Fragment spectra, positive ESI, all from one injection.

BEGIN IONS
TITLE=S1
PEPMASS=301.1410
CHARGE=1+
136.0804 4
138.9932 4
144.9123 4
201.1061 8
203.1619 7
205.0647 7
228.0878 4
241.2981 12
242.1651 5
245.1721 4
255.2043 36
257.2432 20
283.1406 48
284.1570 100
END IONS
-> Tentative composition C16H22NaO4+. This ion alone may not settle the call. Much of the strong signal is not assigned to this ion. Retention 169 s.

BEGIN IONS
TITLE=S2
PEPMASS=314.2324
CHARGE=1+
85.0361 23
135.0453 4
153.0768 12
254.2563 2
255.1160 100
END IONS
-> Tentative composition C17H32NO4+. A better scan would help confirm this. Much of the strong signal is not assigned to this ion. Retention 180 s.

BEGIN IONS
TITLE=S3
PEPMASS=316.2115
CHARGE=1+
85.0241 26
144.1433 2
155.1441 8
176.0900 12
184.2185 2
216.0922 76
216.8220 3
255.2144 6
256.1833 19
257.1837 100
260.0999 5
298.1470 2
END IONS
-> Tentative composition C16H30NO5+. A better scan would help confirm this. Much of the strong signal is not assigned to this ion. Retention 187 s.

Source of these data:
Source: Homo sapiens
Mass spectrometer: LTQ Velos ETD
Material: blood plasma
Method: LC-MS/MS lipidomics positive mode
Clinical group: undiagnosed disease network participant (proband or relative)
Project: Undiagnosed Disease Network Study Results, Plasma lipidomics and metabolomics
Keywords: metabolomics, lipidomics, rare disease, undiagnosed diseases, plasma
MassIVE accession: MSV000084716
